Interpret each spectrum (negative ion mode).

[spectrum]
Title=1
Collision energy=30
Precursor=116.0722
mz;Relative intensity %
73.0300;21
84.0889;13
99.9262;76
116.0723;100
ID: Ion C5H10NO2-, likely [M-H]- of C5H11NO2; structure open. Retention 4.7 min.

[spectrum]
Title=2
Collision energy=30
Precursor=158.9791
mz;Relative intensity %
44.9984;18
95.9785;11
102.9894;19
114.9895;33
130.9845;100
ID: Likely magnesium adduct ion: MgC3H3O6-. Retention 4.7 min.

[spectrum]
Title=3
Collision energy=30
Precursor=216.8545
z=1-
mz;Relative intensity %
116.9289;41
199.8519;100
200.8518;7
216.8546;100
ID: Likely inorganic or metal-containing ion. Retention 4.6 min.

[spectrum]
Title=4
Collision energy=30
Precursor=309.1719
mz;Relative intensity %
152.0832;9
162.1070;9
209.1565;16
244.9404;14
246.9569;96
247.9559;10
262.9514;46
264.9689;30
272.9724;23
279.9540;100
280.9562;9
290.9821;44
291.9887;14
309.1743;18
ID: Tentative composition C17H25O5-. The call may need more than this one scan. Some main peaks are unassigned, so the spectrum may be mixed. The spectrum may be mixed. Retention 4.7 min.

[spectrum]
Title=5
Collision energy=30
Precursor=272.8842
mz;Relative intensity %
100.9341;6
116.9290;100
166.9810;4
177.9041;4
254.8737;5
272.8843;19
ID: Likely inorganic or metal-containing ion. Retention 4.6 min.

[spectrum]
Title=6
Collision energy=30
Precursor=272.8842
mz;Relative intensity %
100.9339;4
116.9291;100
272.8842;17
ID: Likely inorganic or metal-containing ion. Retention 4.7 min.

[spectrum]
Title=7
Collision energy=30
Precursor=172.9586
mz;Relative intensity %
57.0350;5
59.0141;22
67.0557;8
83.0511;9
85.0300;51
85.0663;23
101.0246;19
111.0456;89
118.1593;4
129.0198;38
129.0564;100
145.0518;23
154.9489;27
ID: No confident match or formula. The spectrum may be mixed. Retention 4.6 min.

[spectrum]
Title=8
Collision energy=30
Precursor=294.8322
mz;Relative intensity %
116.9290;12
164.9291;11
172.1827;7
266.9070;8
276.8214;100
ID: Likely inorganic or metal-containing ion. This scan alone may not settle the call. Retention 4.7 min.

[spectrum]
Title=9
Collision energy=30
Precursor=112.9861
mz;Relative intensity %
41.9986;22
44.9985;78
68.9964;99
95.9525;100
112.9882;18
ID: The ion is C2F3O2-. Some main peaks are unassigned, so the spectrum may be mixed. Retention 4.7 min.

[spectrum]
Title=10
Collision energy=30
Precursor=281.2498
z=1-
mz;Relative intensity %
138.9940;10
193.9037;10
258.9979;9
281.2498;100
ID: Tentative composition C18H33O2-. Retention 4.7 min.

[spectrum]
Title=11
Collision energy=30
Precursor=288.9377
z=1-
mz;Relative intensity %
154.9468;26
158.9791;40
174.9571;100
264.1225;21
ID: Likely inorganic or metal-containing ion. This scan alone may not settle the call. Retention 4.7 min.

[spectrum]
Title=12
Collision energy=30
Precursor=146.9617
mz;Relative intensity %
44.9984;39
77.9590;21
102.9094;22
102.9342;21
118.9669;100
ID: Likely inorganic or metal-containing ion. Retention 4.7 min.

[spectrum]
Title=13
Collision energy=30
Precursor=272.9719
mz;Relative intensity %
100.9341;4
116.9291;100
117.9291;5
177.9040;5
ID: Likely inorganic or metal-containing ion. The spectrum may be mixed. Retention 4.7 min.

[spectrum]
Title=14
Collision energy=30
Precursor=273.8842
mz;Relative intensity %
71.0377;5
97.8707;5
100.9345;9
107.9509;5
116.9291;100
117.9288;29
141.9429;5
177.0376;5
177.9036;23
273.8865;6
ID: Likely inorganic or metal-containing ion. Retention 4.7 min.

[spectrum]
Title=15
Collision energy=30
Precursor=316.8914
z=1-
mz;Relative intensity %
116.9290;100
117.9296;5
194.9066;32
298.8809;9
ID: Likely inorganic or metal-containing ion. Retention 4.7 min.

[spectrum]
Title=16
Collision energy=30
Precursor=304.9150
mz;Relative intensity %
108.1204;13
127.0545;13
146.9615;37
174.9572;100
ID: Likely inorganic or metal-containing ion. Retention 4.7 min.

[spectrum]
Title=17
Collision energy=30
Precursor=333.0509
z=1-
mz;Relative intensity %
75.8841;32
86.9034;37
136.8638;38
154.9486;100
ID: Likely inorganic or metal-containing ion. Retention 4.7 min.

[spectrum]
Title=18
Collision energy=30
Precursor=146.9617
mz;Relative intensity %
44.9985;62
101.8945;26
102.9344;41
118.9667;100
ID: Likely inorganic or metal-containing ion. This scan alone may not settle the call. Retention 4.6 min.

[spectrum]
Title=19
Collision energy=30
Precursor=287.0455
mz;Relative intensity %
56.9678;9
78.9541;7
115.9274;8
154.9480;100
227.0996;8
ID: Likely inorganic or metal-containing ion. Retention 4.7 min.

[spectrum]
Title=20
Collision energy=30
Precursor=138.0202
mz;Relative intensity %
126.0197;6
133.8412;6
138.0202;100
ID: The ion is C6H4NO3-. This scan alone may not settle the call. Retention 4.7 min.
Structure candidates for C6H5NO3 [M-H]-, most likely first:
- 6% 5-methyl-1H-pyridine-2,3,4-trione, CC1=CNC(=O)C(=O)C1=O
- 3% 5-methylpyridine-2,3,6-trione, CC1=CC(=O)C(=O)NC1=O
- 3% 1,6a-dihydrofuro[3,4-c]pyrrole-4,6-dione, O=C1NC(=O)C2COC=C12
- 88% something else

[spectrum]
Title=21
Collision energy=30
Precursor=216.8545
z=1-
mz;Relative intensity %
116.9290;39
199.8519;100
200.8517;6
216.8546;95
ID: Likely inorganic or metal-containing ion. Retention 4.7 min.

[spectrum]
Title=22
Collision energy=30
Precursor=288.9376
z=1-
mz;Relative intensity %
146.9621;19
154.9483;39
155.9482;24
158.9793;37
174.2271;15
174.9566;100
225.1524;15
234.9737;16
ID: Likely inorganic or metal-containing ion. Retention 4.6 min.

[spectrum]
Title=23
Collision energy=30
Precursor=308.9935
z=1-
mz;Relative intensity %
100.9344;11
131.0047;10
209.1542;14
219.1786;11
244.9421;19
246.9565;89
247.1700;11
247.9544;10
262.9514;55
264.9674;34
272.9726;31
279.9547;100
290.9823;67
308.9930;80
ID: Likely inorganic or metal-containing ion. Retention 4.7 min.

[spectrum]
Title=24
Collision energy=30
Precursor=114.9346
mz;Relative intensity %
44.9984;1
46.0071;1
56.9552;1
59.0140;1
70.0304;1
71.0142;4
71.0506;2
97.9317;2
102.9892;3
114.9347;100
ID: Unknown. Retention 4.7 min.

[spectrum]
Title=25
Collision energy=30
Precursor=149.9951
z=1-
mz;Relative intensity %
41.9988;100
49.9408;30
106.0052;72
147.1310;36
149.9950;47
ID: Tentative composition C5N3O3-. Retention 4.7 min.

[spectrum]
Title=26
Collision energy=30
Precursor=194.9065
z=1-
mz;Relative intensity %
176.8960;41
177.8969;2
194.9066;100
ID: Likely inorganic or metal-containing ion. Retention 4.7 min.

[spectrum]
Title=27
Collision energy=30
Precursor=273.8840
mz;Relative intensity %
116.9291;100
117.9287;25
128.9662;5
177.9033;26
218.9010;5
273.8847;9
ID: Likely inorganic or metal-containing ion. Retention 4.7 min.

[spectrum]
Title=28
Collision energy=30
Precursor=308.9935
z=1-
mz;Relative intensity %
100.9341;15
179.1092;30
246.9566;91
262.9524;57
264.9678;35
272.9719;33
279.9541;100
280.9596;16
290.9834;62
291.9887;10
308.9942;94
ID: Likely inorganic or metal-containing ion. Retention 4.6 min.

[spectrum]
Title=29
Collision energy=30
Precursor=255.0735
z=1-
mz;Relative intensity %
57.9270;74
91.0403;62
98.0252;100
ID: Tentative composition C8H15O9-. Another ion of the same compound would help confirm this. Retention 4.7 min.

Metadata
MS platform: Thermo Orbitrap Exploris 120
Study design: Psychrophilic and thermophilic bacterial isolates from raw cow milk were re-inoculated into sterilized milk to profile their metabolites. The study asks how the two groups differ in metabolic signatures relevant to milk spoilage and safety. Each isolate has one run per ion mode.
Run details: material: sterilized milk culture; group: psychrophile; strain: isolate A40; treatment: psychrophilic isolate inoculated, 6.5 C for 10 days; method: negative ion mode
Project: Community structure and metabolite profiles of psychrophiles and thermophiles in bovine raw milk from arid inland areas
